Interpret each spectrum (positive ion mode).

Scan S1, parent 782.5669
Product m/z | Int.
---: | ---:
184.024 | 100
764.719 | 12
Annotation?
Probably PC 36:4, C44H80NO8P, as [M+H]+. Elutes at 18.6 min.
Annotated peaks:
- m/z 184.024 C7H6NO5+

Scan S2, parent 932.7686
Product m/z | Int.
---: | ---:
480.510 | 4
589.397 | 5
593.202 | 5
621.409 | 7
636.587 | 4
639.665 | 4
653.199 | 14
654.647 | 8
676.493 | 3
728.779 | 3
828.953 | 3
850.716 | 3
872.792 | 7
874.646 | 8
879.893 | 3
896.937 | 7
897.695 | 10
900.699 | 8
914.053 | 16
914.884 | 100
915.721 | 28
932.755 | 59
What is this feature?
Best ion formula, uncertain: C60H102NO6+. Much of the strong signal is not assigned to this ion. Elutes at 18.7 min.

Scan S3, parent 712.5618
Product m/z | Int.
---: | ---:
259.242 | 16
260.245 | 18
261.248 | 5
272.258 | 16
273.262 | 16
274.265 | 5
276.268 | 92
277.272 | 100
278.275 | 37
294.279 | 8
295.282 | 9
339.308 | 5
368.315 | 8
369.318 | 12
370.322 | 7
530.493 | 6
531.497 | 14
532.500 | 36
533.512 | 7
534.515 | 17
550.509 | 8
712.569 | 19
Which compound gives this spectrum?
Best ion formula, uncertain: C41H76NO8+. Class: Sphingolipids. The selected precursor is its M+2 isotope peak. Elutes at 18.6 min.

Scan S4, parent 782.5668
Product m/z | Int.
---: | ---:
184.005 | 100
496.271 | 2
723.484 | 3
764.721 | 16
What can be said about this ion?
Best ion formula, uncertain: C44H81NO8P+. A better scan would help confirm this. Much of the strong signal is not assigned to this ion. Elutes at 19.3 min.

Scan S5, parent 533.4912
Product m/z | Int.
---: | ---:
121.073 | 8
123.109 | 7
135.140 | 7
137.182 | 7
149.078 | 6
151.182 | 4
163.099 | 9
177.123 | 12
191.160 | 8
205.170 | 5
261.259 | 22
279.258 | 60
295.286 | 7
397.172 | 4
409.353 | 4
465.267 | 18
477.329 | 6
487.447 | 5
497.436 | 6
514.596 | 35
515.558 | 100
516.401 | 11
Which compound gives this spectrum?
Best ion formula, uncertain: C35H65O3+. A better scan would help confirm this. Much of the strong signal is not assigned to this ion. Elutes at 18.9 min.

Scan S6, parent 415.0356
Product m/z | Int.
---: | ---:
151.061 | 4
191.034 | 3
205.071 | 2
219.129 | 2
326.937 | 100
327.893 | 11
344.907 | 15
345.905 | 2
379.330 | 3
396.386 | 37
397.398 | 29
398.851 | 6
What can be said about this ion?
Reads as inorganic or metal-containing ion. A better scan would help confirm this. Elutes at 19.1 min.

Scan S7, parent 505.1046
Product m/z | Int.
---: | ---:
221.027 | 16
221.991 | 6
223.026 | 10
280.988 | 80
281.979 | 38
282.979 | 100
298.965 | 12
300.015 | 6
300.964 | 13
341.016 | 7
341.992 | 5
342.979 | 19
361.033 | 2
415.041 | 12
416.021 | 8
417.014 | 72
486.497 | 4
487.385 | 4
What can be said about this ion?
Reads as siloxane background ion. A better scan would help confirm this. Elutes at 19.2 min.

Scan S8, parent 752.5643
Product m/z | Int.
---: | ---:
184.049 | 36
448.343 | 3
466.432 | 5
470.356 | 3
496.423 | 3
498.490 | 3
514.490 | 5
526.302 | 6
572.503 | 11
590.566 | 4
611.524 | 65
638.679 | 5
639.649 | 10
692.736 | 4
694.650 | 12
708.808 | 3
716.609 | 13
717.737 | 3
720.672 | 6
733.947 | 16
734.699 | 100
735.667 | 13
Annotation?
Best ion formula, uncertain: C43H78NO9+. Another ion of the same compound would help confirm this. Elutes at 18.8 min.

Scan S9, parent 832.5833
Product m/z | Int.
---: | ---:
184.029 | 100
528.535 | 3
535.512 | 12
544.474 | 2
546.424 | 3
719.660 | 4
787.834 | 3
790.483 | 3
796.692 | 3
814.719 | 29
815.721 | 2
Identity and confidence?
Best ion formula, uncertain: C48H83NO8P+. A better scan would help confirm this. Elutes at 18.5 min.

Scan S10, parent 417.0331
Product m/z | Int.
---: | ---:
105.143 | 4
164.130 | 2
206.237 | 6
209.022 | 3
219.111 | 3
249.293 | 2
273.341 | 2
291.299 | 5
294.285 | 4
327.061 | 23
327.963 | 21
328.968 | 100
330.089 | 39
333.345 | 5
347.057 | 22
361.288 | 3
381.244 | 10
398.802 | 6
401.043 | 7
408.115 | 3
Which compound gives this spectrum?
Reads as inorganic or metal-containing ion. A better scan would help confirm this. Elutes at 19.2 min.

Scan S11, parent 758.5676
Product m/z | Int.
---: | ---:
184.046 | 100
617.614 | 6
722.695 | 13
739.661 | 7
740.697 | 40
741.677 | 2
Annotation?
Best ion formula, uncertain: C42H81NO8P+. A better scan would help confirm this. Elutes at 18.8 min.

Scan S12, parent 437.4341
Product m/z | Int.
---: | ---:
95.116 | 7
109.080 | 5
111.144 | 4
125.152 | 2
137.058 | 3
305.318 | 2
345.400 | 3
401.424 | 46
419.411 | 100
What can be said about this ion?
The ion is C29H57O2+. A better scan would help confirm this. Much of the strong signal is not assigned to this ion. Elutes at 18.5 min.

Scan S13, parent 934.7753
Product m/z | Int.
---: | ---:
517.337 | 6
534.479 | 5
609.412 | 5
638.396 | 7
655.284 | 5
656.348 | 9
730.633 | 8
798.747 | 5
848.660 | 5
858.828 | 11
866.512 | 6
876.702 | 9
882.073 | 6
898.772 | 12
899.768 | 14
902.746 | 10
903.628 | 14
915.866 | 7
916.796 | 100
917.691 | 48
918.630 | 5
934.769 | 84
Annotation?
Best ion formula, uncertain: C60H102NO6+. The selected precursor is its M+2 isotope peak. Elutes at 18.7 min.

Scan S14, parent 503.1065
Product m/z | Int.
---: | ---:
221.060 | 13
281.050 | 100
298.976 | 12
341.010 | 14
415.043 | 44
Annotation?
Reads as siloxane background ion. Elutes at 19.1 min.

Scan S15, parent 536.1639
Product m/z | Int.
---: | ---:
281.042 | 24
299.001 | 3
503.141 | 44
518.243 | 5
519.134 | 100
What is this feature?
Reads as siloxane background ion. A better scan would help confirm this. Elutes at 19.2 min.

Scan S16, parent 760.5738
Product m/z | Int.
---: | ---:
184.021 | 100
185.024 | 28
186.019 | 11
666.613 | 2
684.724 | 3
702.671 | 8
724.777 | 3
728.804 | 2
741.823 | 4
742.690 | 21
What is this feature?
Best ion formula, uncertain: C42H81NO8P+. The selected precursor is its M+2 isotope peak. Elutes at 18.6 min.

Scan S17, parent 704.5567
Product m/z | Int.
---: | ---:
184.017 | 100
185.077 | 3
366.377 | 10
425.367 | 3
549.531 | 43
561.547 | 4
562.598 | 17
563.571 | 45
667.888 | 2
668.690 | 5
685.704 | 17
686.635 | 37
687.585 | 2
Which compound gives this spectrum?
Best ion formula, uncertain: C39H79NO7P+. A better scan would help confirm this. Elutes at 18.9 min.

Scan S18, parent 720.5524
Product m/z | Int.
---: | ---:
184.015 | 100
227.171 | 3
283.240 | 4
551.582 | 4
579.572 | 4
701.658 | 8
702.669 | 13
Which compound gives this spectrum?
A weak lead: PE 34:0, C39H78NO8P, [M+H]+. A better scan would help confirm this. Elutes at 19.0 min.
Annotated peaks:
- m/z 184.015 C7H7NO3P+
- m/z 283.240 C21H31+

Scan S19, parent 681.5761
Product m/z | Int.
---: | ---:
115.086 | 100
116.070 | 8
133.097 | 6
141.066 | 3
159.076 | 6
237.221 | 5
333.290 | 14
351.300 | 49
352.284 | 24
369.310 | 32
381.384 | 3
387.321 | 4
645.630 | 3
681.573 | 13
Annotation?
Tentatively CCCCCCCCCCCCCC(CC(=O)NC(CCCN)C(=O)O)OC(=O)CC(O)CCCCCCCC1CC1CCCCCC or a related isomer (C40H76N2O6, [M+H]+). Class: Carboxylic acids and derivatives. Elutes at 19.3 min.
Chance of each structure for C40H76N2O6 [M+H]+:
- CCCCCCCCCCCCCC(CC(=O)NC(CCCN)C(=O)O)OC(=O)CC(O)CCCCCCCC1CC1CCCCCC 0.34
- CCCCCCCCCCCCCC(CC(=O)NC(CCCN)C(=O)O)OC(=O)C(O)CCCCCCCCC1CC1CCCCCC 0.23
- none of these 0.43
Annotated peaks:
- m/z 115.086 C5H11N2O+
- m/z 116.070 C5H10NO2+
- m/z 133.097 C5H13N2O2+
- m/z 159.076 C6H11N2O3+
- m/z 237.221 C16H29O+
- m/z 333.290 C21H37N2O+
- m/z 351.300 C21H39N2O2+
- m/z 352.284 C21H38NO3+
- m/z 369.310 C21H41N2O3+
- m/z 681.573 C40H77N2O6+ (precursor)

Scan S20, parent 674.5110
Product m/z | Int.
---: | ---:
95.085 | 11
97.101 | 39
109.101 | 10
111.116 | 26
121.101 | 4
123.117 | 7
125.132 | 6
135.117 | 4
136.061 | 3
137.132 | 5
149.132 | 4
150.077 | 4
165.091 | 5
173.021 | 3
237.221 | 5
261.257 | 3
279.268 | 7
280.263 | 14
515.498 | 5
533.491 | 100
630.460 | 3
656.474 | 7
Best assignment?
Ion C37H73NO7P+, likely [M+H]+ of C37H72NO7P; structure open. Class: Glycerophospholipids. Elutes at 19.0 min.
Annotated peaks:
- m/z 95.085 C7H11+
- m/z 97.101 C7H13+
- m/z 109.101 C8H13+
- m/z 111.116 C8H15+
- m/z 121.101 C9H13+
- m/z 123.117 C9H15+
- m/z 125.132 C9H17+
- m/z 135.117 C10H15+
- m/z 137.132 C10H17+
- m/z 149.132 C11H17+
- m/z 165.091 C10H13O2+
- m/z 237.221 C16H29O+
- m/z 279.268 C19H35O+
- m/z 280.263 C18H34NO+
- m/z 533.491 C35H65O3+

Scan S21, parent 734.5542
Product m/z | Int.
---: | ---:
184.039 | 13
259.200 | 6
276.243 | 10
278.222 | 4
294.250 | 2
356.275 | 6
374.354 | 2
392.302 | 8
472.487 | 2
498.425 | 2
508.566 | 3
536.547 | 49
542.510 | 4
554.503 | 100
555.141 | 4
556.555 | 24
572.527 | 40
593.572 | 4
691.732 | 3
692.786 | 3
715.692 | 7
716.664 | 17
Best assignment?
A weak lead: HexCer 37:5;O2, C43H75NO8, [M+H]+. A better scan would help confirm this. Elutes at 18.8 min.
Annotated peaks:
- m/z 184.039 C11H6NO2+
- m/z 276.243 C19H32O+•
- m/z 554.503 C38H66O2+•
- m/z 556.555 C39H72O+•

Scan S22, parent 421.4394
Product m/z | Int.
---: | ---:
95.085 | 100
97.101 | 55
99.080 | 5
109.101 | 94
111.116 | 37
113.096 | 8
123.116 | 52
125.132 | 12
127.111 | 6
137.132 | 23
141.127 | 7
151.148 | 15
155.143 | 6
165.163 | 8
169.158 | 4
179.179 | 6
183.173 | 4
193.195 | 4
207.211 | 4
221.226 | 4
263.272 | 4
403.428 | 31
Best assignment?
Ion C29H57O+, likely [M+H]+ of C29H56O; structure open. Elutes at 18.8 min.
Chance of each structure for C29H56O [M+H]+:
- nonacos-10-en-2-one, CCCCCCCCCCCCCCCCCCC=CCCCCCCCC(C)=O 0.18
- none of these 0.82
Annotated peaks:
- m/z 95.085 C7H11+
- m/z 97.101 C7H13+
- m/z 99.080 C6H11O+
- m/z 109.101 C8H13+
- m/z 111.116 C8H15+
- m/z 113.096 C7H13O+
- m/z 123.116 C9H15+
- m/z 125.132 C9H17+
- m/z 127.111 C8H15O+
- m/z 137.132 C10H17+
- m/z 141.127 C9H17O+
- m/z 151.148 C11H19+
- m/z 155.143 C10H19O+
- m/z 165.163 C12H21+
- m/z 169.158 C11H21O+
- m/z 179.179 C13H23+
- m/z 183.173 C12H23O+
- m/z 193.195 C14H25+
- m/z 403.428 C29H55+ (H2O lost)

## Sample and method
Source given for the study: soil microbial community
Instrument: LTQ Orbitrap Velos Pro
Method: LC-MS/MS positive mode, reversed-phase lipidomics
Material: arid grassland soil
Treatment: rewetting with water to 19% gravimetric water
Time: 30 min after wet-up
Dataset: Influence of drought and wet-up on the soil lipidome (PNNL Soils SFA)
